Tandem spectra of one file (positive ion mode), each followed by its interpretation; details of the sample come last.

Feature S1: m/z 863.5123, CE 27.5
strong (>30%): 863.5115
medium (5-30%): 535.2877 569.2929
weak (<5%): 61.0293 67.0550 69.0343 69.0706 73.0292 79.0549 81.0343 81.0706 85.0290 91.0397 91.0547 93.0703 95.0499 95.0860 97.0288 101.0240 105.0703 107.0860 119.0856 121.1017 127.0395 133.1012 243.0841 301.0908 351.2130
Low-mass fragments fit 133.1012 C10H13+, 127.0395 C6H7O3+, 121.1017 C9H13+, 119.0856 C9H11+, 107.0860 C8H11+, 105.0703 C8H9+, 101.0240 C4H5O3+, 97.0288 C5H5O2+, 95.0860 C7H11+, 93.0703 C7H9+, 91.0547 C7H7+, 85.0290 C4H5O2+, 79.0549 C6H7+.

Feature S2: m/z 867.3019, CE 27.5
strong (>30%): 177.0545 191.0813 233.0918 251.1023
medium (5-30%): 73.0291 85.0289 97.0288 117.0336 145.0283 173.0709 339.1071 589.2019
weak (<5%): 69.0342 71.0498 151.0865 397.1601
Low-mass fragments fit 97.0288 C5H5O2+, 85.0289 C4H5O2+.

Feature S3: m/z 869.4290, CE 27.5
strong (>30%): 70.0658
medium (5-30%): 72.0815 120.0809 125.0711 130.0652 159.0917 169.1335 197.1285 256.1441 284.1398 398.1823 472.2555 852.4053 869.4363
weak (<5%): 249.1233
Low-mass fragments fit 169.1335 C9H17N2O+, 159.0917 C10H11N2+, 130.0652 C9H8N+, 125.0711 C6H9N2O+, 120.0809 C8H10N+.

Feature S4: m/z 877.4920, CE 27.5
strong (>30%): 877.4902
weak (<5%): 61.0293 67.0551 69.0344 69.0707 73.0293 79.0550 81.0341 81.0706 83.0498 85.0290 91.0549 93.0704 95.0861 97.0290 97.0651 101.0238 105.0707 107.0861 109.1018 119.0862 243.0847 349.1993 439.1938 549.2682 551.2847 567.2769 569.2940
Low-mass fragments fit 119.0862 C9H11+, 109.1018 C8H13+, 107.0861 C8H11+, 101.0238 C4H5O3+, 97.0651 C6H9O+, 97.0290 C5H5O2+, 95.0861 C7H11+, 93.0704 C7H9+, 91.0549 C7H7+, 85.0290 C4H5O2+, 81.0341 C5H5O+.

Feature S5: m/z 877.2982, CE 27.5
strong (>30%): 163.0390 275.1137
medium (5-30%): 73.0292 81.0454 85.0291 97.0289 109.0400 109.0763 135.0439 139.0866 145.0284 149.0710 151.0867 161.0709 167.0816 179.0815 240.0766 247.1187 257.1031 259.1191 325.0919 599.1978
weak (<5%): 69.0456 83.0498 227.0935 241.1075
Low-mass fragments fit 167.0816 C8H11N2O2+, 151.0867 C8H11N2O+, 139.0866 C7H11N2O+, 109.0763 C6H9N2+, 109.0400 C5H5N2O+, 97.0289 C5H5O2+, 85.0291 C4H5O2+, 81.0454 C4H5N2+.

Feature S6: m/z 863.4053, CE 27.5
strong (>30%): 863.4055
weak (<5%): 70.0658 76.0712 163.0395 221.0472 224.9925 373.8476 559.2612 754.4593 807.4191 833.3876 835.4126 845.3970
Tentative composition C44H56N8NaO9+.
Fragment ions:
  70.0658 = C4H8N+
  163.0395 = C9H7O3+
  835.4126 = C43H56N8NaO8+
  845.3970 = C44H54N8NaO8+
  863.4055 = precursor

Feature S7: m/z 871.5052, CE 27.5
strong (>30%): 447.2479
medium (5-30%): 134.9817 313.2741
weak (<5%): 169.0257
Tentative composition C40H82NaO14P2+.
Fragment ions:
  134.9817 = CH5NaO4P+
  313.2741 = C19H37O3+
  447.2479 = C20H41NaO7P+

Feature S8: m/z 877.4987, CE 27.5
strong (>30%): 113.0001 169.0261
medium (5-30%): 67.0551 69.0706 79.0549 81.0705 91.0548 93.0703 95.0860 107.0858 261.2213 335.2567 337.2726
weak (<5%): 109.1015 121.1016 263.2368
Low-mass fragments fit 107.0858 C8H11+, 95.0860 C7H11+, 93.0703 C7H9+, 91.0548 C7H7+, 81.0705 C6H9+.

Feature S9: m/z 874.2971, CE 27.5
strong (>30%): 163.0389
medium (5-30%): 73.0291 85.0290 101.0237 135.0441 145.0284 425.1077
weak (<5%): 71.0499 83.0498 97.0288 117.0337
Tentative composition C38H52NO22+.
Fragment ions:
  71.0499 = C4H7O+
  73.0291 = C3H5O2+
  83.0498 = C5H7O+
  85.0290 = C4H5O2+
  97.0288 = C5H5O2+
  101.0237 = C4H5O3+
  117.0337 = C8H5O+
  135.0441 = C8H7O2+
  145.0284 = C9H5O2+
  163.0389 = C9H7O3+
  425.1077 = C19H21O11+

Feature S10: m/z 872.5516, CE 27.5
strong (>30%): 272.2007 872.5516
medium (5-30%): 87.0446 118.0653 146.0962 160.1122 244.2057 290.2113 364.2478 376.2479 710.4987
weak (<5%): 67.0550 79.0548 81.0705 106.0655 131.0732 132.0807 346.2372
Losses from the precursor: C6H10O5 to 710.4987. Low-mass fragments fit 160.1122 C11H14N+, 146.0962 C10H12N+, 132.0807 C9H10N+, 118.0653 C8H8N+, 87.0446 C4H7O2+, 81.0705 C6H9+.

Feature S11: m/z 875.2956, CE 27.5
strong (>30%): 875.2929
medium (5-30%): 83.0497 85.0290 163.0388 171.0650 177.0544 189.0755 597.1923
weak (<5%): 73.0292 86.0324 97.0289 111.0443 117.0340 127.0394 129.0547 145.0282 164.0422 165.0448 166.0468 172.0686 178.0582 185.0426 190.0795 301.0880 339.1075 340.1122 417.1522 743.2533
Losses from the precursor: C5H8O4 to 743.2533. Low-mass fragments fit 129.0547 C6H9O3+, 127.0394 C6H7O3+, 111.0443 C6H7O2+, 97.0289 C5H5O2+, 85.0290 C4H5O2+, 83.0497 C5H7O+.

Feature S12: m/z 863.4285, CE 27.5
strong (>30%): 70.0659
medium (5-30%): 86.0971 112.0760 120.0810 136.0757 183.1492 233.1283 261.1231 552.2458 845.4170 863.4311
Low-mass fragments fit 136.0757 C8H10NO+, 120.0810 C8H10N+, 112.0760 C6H10NO+, 86.0971 C5H12N+.

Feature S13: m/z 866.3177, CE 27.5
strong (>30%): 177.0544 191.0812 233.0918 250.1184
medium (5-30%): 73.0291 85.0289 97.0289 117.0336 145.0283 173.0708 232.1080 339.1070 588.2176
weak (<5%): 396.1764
Low-mass fragments fit 97.0289 C5H5O2+, 85.0289 C4H5O2+.

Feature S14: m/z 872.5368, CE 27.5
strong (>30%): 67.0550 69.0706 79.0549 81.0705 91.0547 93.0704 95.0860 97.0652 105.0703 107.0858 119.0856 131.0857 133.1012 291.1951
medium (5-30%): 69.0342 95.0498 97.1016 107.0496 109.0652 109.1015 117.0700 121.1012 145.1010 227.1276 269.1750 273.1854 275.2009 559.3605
Low-mass fragments fit 145.1010 C11H13+, 133.1012 C10H13+, 131.0857 C10H11+, 121.1012 C9H13+, 119.0856 C9H11+, 117.0700 C9H9+, 109.1015 C8H13+, 109.0652 C7H9O+, 107.0858 C8H11+, 107.0496 C7H7O+, 105.0703 C8H9+, 97.1016 C7H13+, 97.0652 C6H9O+, 95.0860 C7H11+, 95.0498 C6H7O+, 93.0704 C7H9+, 91.0547 C7H7+, 81.0705 C6H9+, 79.0549 C6H7+.

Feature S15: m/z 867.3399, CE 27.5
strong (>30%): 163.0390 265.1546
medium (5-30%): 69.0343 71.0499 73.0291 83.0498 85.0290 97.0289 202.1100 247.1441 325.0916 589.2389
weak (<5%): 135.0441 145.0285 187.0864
Low-mass fragments fit 97.0289 C5H5O2+, 85.0290 C4H5O2+, 83.0498 C5H7O+.

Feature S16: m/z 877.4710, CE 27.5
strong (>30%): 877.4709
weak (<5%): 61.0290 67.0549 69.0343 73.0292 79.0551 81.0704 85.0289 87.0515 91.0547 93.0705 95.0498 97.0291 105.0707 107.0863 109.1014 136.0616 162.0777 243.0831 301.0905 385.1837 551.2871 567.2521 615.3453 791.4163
Low-mass fragments fit 162.0777 C7H8N5+, 136.0616 C5H6N5+, 109.1014 C8H13+, 95.0498 C6H7O+, 93.0705 C7H9+, 91.0547 C7H7+, 85.0289 C4H5O2+, 81.0704 C6H9+, 61.0290 C2H5O2+.

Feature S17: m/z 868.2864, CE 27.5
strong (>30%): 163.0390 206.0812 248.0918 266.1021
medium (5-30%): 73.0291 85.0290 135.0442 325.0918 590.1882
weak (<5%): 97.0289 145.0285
Tentative composition C39H50NO21+.
Fragment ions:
  73.0291 = C3H5O2+
  85.0290 = C4H5O2+
  97.0289 = C5H5O2+
  135.0442 = C8H7O2+
  145.0285 = C9H5O2+
  163.0390 = C9H7O3+
  206.0812 = C11H12NO3+
  248.0918 = C13H14NO4+
  266.1021 = C13H16NO5+
  325.0918 = C15H17O8+
  590.1882 = C28H32NO13+

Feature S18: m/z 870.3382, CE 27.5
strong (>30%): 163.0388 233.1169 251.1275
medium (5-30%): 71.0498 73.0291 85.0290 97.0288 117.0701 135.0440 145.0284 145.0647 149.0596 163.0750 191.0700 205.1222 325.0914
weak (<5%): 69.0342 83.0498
Tentative composition C40H56NO20+.
Fragment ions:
  69.0342 = C4H5O+
  71.0498 = C4H7O+
  73.0291 = C3H5O2+
  83.0498 = C5H7O+
  85.0290 = C4H5O2+
  97.0288 = C5H5O2+
  117.0701 = C9H9+
  135.0440 = C8H7O2+
  145.0284 = C9H5O2+
  145.0647 = C10H9O+
  149.0596 = C9H9O2+
  163.0388 = C9H7O3+
  163.0750 = C10H11O2+
  191.0700 = C11H11O3+
  205.1222 = C13H17O2+
  233.1169 = C14H17O3+
  251.1275 = C14H19O4+
  325.0914 = C15H17O8+

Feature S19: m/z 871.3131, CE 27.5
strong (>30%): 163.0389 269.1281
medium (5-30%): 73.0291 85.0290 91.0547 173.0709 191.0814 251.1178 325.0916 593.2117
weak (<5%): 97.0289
Low-mass fragments fit 91.0547 C7H7+, 85.0290 C4H5O2+.

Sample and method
Species named by the depositors: Leonurus japonicus
Instrument: Q Exactive
Data set: Reference metabolome of Leonurus japonicus, several tissues, redundant spectra removed
